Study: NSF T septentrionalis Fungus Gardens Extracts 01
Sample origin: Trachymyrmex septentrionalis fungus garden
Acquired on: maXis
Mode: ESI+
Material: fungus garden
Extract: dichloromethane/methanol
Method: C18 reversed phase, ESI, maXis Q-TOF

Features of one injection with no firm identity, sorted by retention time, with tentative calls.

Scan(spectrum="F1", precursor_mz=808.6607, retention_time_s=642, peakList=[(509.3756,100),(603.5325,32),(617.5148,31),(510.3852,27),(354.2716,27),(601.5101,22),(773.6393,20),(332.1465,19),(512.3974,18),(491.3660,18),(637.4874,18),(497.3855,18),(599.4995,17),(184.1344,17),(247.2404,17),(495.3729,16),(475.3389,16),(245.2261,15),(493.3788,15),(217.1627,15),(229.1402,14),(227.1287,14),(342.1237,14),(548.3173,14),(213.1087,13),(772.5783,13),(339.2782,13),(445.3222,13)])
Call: Tentative composition C48H90NO8+. This ion alone may not settle the call.

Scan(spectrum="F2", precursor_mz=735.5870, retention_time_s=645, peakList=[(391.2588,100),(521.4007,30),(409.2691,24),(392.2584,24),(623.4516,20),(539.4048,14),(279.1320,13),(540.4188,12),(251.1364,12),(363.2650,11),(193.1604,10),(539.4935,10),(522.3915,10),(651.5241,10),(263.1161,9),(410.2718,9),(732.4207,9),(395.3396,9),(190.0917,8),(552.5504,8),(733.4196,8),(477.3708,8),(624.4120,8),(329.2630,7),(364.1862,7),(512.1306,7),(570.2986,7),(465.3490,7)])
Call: Tentative composition C43H79N2O7+. Estimated probability 0.57.
Fragment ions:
363.2650 C21H35N2O3+
391.2588 C22H35N2O4+
392.2584 C26H34NO2+
409.2691 C22H37N2O5+
539.4048 C30H55N2O6+
539.4935 C36H63N2O+
552.5504 C39H70N+

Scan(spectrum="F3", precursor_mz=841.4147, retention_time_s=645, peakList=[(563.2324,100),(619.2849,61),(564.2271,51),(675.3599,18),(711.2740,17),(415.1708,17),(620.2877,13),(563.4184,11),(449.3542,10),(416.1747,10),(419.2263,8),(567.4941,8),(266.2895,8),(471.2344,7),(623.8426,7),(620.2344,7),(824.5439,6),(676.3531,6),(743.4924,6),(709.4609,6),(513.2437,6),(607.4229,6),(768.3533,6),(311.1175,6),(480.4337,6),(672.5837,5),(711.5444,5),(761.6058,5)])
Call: Tentative composition C49H61O12+. This scan alone may not settle the call.

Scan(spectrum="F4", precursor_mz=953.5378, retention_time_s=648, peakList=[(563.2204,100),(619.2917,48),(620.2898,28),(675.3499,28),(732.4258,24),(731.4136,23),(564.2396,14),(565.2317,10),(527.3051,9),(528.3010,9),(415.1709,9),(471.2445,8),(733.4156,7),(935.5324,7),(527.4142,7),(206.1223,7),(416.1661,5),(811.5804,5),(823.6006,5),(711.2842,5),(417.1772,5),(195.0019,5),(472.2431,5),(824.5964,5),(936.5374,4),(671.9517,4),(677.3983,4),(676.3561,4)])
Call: Tentative composition C56H74N4NaO8+. This ion alone may not settle the call. Estimated probability 0.59.
Fragment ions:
195.0019 C5H4N2NaO5+
528.3010 C36H38N3O+
563.2204 C37H32NaO4+
564.2396 C35H34NO6+
620.2898 C39H39N3NaO3+
675.3499 C39H48N4NaO5+
935.5324 C56H72N4NaO7+

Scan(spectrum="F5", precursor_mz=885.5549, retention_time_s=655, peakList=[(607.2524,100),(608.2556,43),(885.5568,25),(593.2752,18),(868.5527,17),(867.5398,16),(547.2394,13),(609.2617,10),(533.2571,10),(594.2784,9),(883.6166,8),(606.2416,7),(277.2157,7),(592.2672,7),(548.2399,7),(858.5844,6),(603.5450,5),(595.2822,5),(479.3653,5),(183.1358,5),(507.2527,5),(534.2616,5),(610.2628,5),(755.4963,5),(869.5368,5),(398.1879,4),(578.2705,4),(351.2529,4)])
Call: Tentative composition C55H73N4O6+. Likely class: Tetrapyrroles and derivatives. This scan alone may not settle the call. Estimated probability 0.78.
Possible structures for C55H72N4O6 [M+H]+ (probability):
Pheophytin-b, C=Cc1c(C)c2cc3nc(c4c5[nH]c(cc6nc(cc1[nH]2)C(C=O)=C6CC)c(C)c5C(=O)C4C(=O)OC)C(CCC(=O)OCC=C(C)CCCC(C)CCCC(C)CCCC(C)C)C3C (0.14)
C=CC1=C(C)c2cc3[nH]c(c4c5nc(cc6[nH]c(cc1n2)c(C=O)c6CC)C(C)=C5C(=O)C4C(=O)OC)C(CCC(=O)OCC=C(C)CCCC(C)CCCC(C)CCCC(C)C)C3C (0.09)
CCC1=C(C)c2cc3[nH]c(cc4nc(c5c6[nH]c(cc1n2)c(C)c6C(O)=C5C(=O)OC)C(CCC(=O)OCC=C(C)CCCC(C)CCCC(C)CCCC(C)C)=C4C)c(C)c3C(C)=O (0.03)
not listed (0.74)
Fragment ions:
277.2157 C18H29O2+
479.3653 C36H47+
592.2672 C37H38NO6+
593.2752 C35H37N4O5+
607.2524 C35H35N4O6+
867.5398 C55H71N4O5+
868.5527 C55H72N4O5+•
885.5568 C55H73N4O6+ precursor

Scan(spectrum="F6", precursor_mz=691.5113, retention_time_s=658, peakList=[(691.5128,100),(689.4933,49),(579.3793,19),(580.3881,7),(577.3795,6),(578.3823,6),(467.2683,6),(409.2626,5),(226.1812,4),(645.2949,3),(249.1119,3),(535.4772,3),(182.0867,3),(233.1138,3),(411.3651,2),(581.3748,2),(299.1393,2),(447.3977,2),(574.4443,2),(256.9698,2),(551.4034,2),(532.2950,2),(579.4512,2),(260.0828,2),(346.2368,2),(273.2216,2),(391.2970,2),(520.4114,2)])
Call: Tentative composition C39H72NaO8+. This ion alone may not settle the call.

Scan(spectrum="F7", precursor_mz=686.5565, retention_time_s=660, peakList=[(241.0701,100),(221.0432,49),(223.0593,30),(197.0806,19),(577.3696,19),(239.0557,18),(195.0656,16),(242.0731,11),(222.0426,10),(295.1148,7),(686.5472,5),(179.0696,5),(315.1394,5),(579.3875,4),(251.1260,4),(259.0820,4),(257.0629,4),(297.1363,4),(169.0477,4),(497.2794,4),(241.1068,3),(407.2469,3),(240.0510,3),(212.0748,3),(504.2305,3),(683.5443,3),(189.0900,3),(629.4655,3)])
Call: Tentative composition C39H76NO8+. This scan alone may not settle the call. Estimated probability 0.81.
Fragment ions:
179.0696 C10H11O3+
195.0656 C10H11O4+
197.0806 C10H13O4+
221.0432 C11H9O5+
223.0593 C11H11O5+
239.0557 C11H11O6+
241.0701 C11H13O6+
259.0820 C11H15O7+

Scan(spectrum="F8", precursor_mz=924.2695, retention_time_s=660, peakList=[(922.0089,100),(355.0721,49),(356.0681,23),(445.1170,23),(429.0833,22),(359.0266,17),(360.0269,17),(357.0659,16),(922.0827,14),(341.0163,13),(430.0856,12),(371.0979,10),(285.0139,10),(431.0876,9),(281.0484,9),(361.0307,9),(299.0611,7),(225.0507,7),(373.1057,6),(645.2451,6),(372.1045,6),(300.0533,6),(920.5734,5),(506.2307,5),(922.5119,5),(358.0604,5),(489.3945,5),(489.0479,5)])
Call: Reads as siloxane background ion. Estimated probability 0.95.

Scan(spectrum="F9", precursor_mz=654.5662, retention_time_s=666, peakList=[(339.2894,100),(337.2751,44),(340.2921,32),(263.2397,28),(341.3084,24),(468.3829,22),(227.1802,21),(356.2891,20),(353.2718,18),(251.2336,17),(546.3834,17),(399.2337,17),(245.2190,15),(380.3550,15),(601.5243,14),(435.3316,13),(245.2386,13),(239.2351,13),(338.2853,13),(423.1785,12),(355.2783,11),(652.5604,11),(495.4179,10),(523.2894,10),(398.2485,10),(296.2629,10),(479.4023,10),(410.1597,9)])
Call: Tentative composition C39H76NO6+.

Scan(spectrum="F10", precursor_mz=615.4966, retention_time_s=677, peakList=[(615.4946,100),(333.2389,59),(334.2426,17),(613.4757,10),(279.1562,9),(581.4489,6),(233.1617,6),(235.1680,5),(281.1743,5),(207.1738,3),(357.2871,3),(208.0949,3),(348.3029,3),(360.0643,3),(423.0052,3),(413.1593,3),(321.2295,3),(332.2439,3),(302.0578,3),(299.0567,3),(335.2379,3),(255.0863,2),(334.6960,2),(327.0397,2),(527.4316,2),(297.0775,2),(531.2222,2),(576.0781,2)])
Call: Tentative composition C37H68NaO5+. Estimated probability 0.51.
Fragment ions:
207.1738 C14H23O+
235.1680 C15H23O2+
279.1562 C14H24NaO4+
281.1743 C16H25O4+
333.2389 C19H34NaO3+
615.4946 C37H68NaO5+ precursor

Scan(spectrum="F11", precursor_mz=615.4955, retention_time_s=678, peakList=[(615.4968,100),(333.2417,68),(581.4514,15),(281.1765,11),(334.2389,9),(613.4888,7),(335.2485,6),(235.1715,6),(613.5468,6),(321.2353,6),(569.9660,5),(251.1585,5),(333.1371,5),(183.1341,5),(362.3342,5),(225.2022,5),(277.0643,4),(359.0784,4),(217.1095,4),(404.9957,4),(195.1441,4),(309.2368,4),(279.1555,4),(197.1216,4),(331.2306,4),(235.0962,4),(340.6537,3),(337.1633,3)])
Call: Tentative composition C37H68NaO5+. Estimated probability 0.54.
Fragment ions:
279.1555 C14H24NaO4+
333.2417 C21H33O3+
615.4968 C37H68NaO5+ precursor

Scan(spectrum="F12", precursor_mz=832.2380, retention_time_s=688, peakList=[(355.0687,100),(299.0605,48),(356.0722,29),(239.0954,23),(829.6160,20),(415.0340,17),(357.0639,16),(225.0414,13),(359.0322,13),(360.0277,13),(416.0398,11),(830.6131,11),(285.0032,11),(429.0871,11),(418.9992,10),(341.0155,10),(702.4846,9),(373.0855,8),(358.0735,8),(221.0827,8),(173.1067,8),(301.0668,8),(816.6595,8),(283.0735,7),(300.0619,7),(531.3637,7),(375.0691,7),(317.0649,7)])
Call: Reads as siloxane background ion. This scan alone may not settle the call. Estimated probability 0.90.

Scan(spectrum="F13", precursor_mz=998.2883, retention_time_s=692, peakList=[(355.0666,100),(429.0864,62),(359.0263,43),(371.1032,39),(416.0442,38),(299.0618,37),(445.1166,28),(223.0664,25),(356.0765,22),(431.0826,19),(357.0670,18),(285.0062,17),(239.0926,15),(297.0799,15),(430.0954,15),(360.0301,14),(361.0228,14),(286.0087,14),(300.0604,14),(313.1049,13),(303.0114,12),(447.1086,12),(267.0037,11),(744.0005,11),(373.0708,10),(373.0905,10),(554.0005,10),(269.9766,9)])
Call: Reads as siloxane background ion. Estimated probability 0.95.

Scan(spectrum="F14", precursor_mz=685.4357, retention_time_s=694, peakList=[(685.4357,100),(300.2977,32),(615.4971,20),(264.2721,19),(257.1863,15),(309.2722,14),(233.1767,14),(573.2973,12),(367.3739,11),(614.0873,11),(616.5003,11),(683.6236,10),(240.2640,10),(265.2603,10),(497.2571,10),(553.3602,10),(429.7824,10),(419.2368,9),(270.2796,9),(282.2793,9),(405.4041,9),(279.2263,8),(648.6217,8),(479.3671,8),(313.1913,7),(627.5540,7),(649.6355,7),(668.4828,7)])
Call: Tentative composition C42H63NaO4P+. This ion alone may not settle the call.

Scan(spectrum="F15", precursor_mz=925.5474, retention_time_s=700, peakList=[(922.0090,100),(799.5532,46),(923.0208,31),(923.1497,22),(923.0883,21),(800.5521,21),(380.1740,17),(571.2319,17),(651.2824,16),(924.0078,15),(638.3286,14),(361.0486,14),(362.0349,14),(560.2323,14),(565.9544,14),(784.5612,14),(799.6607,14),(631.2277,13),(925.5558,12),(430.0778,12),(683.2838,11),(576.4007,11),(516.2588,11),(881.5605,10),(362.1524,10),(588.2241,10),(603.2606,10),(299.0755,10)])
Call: Tentative composition C55H74N4NaO7+. This scan alone may not settle the call. Estimated probability 0.77.
Fragment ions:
299.0755 C12H12N4NaO4+
603.2606 C36H35N4O5+
631.2277 C35H34N3NaO7+•
638.3286 C43H44NO4+
683.2838 C39H40N4NaO6+
799.5532 C52H71N4O3+
800.5521 C54H71N3NaO+

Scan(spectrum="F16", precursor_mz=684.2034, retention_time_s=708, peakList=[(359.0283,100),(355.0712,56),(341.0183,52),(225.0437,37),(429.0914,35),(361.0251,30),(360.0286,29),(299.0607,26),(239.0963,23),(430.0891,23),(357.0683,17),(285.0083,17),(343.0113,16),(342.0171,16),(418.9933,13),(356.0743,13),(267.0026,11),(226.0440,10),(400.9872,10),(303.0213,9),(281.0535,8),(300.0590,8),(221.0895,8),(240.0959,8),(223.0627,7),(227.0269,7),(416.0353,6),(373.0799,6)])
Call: Reads as siloxane background ion. Estimated probability 0.95.

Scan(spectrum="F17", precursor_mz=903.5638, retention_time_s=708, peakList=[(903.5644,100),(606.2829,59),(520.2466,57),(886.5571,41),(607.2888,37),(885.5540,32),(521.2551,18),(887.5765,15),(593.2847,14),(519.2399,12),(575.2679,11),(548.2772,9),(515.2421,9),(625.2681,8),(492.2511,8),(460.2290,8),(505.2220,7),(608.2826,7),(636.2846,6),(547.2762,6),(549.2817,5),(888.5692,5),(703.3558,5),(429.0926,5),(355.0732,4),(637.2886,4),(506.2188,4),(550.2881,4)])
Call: Tentative composition C55H75N4O7+. This scan alone may not settle the call. Estimated probability 0.87.
Fragment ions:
460.2290 C23H32N4O6+•
506.2188 C29H32NO7+
520.2466 C34H34NO4+
549.2817 C33H41O7+
550.2881 C31H40N3O6+
575.2679 C37H37NO5+•
606.2829 C38H40NO6+
607.2888 C36H39N4O5+
625.2681 C35H37N4O7+
636.2846 C38H40N2O7+•
637.2886 C38H41N2O7+
885.5540 C55H73N4O6+
886.5571 C55H74N4O6+•
903.5644 C55H75N4O7+ precursor
